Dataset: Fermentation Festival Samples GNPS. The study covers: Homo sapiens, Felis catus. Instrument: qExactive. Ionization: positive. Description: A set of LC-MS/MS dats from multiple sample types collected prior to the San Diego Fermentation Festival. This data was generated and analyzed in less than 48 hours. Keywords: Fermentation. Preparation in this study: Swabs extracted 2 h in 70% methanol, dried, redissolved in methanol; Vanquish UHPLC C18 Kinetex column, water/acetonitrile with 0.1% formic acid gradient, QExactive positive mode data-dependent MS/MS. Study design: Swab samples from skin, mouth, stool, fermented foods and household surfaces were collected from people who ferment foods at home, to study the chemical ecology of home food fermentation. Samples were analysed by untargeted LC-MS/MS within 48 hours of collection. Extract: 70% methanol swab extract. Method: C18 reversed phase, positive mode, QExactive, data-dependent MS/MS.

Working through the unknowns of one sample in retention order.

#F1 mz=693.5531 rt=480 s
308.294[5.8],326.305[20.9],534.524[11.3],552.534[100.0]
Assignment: No annotation.

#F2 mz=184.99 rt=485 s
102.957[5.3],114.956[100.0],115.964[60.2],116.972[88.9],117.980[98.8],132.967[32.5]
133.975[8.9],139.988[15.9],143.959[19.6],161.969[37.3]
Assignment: Likely inorganic or metal-containing ion.

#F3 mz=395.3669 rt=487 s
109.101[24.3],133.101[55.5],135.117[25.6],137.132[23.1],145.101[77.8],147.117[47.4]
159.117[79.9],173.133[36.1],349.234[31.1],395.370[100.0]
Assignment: Small ions: 173.133 C13H17+, 159.117 C12H15+, 147.117 C11H15+, 145.101 C11H13+, 133.101 C10H13+.

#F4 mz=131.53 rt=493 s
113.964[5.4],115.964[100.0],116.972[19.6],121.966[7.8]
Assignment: Likely inorganic or metal-containing ion.

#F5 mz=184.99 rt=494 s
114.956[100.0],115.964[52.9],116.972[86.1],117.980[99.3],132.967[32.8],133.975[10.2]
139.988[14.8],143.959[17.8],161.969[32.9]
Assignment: Likely inorganic or metal-containing ion.

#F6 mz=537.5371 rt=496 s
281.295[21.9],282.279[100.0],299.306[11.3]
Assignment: No annotation.

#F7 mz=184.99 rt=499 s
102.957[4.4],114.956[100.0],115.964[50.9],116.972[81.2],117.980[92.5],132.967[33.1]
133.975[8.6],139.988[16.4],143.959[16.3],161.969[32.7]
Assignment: Likely inorganic or metal-containing ion.

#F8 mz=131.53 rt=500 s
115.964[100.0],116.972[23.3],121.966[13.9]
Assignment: Likely inorganic or metal-containing ion.

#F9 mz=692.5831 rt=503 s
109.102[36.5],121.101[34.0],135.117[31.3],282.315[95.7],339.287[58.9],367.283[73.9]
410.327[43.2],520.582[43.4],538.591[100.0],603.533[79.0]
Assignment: Small ions: 135.117 C10H15+, 121.101 C9H13+, 109.102 C8H13+.

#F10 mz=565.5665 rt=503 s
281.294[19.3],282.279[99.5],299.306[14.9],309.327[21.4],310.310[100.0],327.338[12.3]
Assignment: Unassigned.

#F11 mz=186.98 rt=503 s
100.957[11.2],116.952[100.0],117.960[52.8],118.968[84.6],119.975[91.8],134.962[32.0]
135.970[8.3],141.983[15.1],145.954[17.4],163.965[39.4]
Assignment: Likely inorganic or metal-containing ion.

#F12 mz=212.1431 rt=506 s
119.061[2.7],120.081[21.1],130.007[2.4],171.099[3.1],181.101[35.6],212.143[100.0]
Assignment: Small ions: 120.081 C8H10N+. Often a marker: 120.081 (phenylalanine immonium); isomers are possible.

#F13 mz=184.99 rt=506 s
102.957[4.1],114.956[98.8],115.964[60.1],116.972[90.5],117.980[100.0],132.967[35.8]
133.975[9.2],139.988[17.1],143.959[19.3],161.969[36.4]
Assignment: Likely inorganic or metal-containing ion.

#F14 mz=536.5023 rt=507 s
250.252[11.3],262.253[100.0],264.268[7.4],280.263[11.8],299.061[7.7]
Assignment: Unassigned.

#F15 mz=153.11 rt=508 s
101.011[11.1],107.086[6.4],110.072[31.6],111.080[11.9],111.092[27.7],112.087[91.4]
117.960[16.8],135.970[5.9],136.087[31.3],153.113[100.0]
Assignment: No annotation.

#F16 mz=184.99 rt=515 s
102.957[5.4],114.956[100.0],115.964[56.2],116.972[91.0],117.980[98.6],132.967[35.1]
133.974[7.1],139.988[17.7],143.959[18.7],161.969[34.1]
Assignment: Likely inorganic or metal-containing ion.

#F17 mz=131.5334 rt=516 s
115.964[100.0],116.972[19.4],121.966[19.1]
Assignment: Likely inorganic or metal-containing ion.

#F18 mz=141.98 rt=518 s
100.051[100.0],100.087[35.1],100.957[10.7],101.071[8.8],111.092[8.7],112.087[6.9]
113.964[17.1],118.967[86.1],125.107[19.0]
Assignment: Unassigned.

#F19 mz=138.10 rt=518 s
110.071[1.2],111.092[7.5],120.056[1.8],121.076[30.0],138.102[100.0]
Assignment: Not annotated.

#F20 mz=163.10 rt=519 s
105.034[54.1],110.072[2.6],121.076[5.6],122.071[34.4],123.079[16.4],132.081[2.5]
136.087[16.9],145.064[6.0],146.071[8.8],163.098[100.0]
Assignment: Unknown.

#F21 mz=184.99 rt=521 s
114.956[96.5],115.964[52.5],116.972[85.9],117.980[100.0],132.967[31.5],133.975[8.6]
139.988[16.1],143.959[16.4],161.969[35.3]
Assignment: Likely inorganic or metal-containing ion.

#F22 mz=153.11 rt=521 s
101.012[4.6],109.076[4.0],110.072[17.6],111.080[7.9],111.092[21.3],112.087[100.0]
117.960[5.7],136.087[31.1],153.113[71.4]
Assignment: Unknown.

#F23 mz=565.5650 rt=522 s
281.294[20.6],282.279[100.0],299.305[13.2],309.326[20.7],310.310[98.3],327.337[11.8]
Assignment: Unassigned.

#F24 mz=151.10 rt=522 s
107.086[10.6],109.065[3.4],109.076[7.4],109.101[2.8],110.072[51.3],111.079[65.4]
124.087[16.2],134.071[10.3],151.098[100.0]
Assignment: Small ions: 109.065 C7H9O+, 107.086 C8H11+.

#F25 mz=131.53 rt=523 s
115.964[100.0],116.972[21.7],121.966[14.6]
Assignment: Likely inorganic or metal-containing ion.

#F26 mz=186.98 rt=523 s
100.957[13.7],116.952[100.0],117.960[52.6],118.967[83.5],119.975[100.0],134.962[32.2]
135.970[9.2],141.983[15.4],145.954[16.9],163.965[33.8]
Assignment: Likely inorganic or metal-containing ion.

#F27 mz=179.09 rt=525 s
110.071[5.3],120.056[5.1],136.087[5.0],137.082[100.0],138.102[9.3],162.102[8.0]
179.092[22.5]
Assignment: Unassigned.

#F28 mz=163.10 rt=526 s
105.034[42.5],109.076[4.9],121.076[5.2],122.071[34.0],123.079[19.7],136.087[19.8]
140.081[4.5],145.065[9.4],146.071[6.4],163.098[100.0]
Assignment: No annotation.

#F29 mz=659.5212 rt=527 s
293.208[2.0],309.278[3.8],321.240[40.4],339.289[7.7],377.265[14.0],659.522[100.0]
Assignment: No annotation.

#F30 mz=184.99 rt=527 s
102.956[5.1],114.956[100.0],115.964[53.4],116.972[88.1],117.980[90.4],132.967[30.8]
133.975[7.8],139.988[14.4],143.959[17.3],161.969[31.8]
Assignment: Likely inorganic or metal-containing ion.

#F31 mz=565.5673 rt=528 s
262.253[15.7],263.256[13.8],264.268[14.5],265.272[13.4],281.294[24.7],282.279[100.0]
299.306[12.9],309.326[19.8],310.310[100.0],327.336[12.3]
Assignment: No confident match or formula.

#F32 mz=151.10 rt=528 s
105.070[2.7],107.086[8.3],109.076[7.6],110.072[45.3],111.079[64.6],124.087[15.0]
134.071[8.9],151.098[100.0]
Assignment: Small ions: 109.076 C6H9N2+, 107.086 C8H11+.

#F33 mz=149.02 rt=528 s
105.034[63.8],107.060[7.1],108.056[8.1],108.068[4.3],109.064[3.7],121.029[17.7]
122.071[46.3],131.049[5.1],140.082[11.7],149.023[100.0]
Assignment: Unknown.

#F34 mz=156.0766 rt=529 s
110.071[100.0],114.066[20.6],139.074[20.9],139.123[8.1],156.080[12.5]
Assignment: Unknown.
